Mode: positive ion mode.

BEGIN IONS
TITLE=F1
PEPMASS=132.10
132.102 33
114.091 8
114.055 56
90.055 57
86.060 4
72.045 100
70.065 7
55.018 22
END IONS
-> Small ions: 114.091 C6H12NO+, 90.055 C3H8NO2+, 72.045 C3H6NO+, 70.065 C4H8N+. Formula: undetermined. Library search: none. Retention 8.6 min.

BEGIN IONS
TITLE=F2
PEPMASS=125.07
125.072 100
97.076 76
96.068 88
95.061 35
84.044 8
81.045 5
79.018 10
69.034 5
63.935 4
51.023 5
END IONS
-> Small ions: 97.076 C5H9N2+, 95.061 C5H7N2+, 84.044 C4H6NO+, 81.045 C4H5N2+, 79.018 C5H3O+, 51.023 C4H3+. Formula: undetermined. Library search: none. Retention 8.6 min.

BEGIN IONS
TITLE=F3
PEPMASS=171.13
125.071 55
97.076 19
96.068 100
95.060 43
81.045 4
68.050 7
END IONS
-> Formula: undetermined. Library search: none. Retention 8.6 min.

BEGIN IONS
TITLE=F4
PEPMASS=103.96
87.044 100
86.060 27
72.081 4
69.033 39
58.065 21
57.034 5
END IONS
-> Formula: undetermined. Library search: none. Retention 8.6 min.

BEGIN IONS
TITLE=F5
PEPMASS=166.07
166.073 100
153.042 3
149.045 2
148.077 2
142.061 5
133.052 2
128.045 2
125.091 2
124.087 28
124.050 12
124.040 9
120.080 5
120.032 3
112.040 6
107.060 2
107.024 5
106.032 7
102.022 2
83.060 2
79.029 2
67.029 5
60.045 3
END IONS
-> Small ions: 149.045 C6H5N4O+, 83.060 C4H7N2+, 67.029 C3H3N2+, 60.045 C2H6NO+. Formula: undetermined. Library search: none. Retention 8.6 min.

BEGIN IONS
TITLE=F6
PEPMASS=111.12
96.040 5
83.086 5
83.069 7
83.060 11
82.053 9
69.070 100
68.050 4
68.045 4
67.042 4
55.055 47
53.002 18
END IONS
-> Formula: undetermined. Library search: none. Retention 8.6 min.

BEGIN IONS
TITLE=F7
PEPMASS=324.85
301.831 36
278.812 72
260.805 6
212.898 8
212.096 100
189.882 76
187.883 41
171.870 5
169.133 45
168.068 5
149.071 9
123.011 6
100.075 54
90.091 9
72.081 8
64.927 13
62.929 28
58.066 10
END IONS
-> Reads as inorganic or metal-containing ion. Estimated probability 0.80. Retention 8.6 min.

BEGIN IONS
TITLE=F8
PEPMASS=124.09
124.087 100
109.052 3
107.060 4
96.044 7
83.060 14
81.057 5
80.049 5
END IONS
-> Formula: undetermined. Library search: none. Retention 8.6 min.

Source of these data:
Organism or sample type: Homo sapiens
Instrument: Q Exactive
Preparation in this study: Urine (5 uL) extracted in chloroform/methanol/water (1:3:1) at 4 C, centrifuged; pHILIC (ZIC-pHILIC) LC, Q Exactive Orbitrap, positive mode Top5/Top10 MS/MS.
Clinical group: resistant hypertension patients
Material: urine
Method: pHILIC, Q Exactive, positive mode MS/MS
Smoking: NonSmoker
Extract: chloroform/methanol/water (1:3:1)
Project: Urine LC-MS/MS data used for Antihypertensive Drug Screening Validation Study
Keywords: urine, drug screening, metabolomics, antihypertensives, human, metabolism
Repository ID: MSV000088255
